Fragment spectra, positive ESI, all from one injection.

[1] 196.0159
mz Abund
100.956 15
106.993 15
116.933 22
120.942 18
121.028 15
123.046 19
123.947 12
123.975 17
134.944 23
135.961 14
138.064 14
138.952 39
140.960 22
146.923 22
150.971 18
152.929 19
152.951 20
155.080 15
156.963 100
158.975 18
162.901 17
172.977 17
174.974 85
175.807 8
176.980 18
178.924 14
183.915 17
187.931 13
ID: Likely inorganic or metal-containing ion. Retention 2.4 min.

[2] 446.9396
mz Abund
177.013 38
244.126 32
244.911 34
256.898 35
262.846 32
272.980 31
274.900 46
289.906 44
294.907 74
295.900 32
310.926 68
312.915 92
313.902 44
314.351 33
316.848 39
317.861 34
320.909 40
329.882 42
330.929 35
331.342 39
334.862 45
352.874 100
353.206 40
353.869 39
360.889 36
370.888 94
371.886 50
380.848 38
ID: Likely inorganic or metal-containing ion. Retention 2.4 min.

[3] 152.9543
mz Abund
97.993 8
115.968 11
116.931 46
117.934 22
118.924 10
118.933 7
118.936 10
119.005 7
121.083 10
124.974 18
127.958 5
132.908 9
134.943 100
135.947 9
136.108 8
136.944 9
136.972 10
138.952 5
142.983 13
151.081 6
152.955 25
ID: Likely inorganic or metal-containing ion. Retention 2.4 min.

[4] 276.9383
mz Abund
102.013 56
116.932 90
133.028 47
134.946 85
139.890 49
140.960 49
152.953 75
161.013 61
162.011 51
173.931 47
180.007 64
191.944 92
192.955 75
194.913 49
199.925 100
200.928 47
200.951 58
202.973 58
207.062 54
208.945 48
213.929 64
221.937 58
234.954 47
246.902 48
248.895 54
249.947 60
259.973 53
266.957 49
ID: Likely inorganic or metal-containing ion. Retention 2.4 min.

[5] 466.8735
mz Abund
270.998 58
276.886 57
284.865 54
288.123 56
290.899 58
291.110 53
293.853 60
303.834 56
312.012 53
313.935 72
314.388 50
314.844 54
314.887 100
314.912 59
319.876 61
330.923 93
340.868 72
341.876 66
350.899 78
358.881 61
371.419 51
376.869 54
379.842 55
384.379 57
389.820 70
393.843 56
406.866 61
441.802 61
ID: Likely inorganic or metal-containing ion. Retention 2.4 min.

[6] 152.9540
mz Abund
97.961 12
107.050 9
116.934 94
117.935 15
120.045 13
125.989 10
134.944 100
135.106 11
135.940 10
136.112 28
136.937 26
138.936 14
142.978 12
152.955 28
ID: Likely inorganic or metal-containing ion. Retention 2.5 min.

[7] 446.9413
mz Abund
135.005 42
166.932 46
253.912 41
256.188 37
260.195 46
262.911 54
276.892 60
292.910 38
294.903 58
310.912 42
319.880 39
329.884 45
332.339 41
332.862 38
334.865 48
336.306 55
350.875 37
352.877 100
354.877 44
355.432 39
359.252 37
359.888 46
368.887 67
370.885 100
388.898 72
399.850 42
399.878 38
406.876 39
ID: Likely inorganic or metal-containing ion. Retention 2.5 min.

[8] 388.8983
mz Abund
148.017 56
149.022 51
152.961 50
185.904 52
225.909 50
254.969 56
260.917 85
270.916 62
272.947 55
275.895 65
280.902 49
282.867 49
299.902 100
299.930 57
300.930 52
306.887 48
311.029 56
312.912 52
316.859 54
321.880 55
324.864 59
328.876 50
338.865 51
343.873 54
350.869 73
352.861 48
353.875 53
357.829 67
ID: Likely inorganic or metal-containing ion. Retention 2.5 min.

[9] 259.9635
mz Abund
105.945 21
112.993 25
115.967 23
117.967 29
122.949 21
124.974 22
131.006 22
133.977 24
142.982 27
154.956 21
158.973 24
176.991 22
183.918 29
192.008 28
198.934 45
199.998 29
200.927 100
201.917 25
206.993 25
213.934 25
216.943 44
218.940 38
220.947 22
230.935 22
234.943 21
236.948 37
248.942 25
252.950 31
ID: Likely inorganic or metal-containing ion. Retention 2.5 min.

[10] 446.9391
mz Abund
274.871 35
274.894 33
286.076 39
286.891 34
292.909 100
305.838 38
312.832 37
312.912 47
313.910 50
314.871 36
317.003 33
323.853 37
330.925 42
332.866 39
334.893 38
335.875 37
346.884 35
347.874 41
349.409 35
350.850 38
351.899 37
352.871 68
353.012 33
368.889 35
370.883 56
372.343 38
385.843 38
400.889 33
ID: Likely inorganic or metal-containing ion. Retention 2.5 min.

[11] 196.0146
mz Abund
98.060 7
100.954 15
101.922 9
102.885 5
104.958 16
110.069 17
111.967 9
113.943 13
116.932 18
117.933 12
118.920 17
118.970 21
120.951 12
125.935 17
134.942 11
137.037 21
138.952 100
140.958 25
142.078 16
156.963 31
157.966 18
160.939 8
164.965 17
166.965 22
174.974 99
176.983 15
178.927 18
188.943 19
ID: Likely inorganic or metal-containing ion. Retention 2.5 min.

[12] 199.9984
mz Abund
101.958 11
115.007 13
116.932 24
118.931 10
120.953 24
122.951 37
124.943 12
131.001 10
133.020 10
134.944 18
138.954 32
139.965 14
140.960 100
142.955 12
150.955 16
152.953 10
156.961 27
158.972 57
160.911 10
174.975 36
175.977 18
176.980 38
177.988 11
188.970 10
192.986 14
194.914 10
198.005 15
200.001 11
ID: Likely inorganic or metal-containing ion. Retention 2.5 min.

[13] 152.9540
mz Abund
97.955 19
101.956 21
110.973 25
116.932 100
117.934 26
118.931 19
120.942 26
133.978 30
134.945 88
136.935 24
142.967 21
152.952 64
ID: Likely inorganic or metal-containing ion. Retention 2.6 min.

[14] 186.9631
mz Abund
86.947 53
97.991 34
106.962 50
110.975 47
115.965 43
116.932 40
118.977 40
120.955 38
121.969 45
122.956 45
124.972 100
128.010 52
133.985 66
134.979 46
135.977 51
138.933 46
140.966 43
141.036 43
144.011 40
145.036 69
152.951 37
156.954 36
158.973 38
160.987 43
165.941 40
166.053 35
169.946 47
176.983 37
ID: Likely inorganic or metal-containing ion. Retention 2.6 min.

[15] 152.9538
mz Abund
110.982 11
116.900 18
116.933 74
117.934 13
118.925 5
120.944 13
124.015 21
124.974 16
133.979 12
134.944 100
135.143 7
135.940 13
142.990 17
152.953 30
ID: Likely inorganic or metal-containing ion. Retention 2.6 min.

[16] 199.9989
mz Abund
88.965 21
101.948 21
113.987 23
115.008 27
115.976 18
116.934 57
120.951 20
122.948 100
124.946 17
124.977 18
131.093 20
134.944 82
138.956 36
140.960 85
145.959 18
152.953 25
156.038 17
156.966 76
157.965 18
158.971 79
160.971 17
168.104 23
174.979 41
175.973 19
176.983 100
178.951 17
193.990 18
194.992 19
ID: Likely inorganic or metal-containing ion. Retention 2.6 min.

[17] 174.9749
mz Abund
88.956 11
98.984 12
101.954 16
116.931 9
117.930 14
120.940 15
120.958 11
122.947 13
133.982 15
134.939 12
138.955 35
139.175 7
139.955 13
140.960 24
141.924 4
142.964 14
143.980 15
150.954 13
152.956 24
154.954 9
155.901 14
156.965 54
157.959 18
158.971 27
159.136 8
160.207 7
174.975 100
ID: Likely inorganic or metal-containing ion. Retention 2.6 min.

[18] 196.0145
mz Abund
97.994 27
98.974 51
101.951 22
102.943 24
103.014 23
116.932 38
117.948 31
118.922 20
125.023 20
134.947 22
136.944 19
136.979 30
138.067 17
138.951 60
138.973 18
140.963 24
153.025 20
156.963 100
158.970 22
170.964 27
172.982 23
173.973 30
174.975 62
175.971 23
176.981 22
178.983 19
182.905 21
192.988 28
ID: Likely inorganic or metal-containing ion. Retention 2.6 min.

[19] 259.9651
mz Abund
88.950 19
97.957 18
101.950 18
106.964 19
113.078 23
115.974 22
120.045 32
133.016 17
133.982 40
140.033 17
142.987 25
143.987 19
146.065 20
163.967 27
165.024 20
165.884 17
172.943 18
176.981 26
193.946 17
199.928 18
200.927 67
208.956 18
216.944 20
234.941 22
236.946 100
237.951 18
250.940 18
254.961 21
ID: Likely inorganic or metal-containing ion. Retention 2.6 min.

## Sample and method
Organism: Homo sapiens
Instrument: maXis
Preparation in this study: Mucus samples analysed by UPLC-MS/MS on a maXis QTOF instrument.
Material: sinus mucus
Dataset: CF sinusitis samples
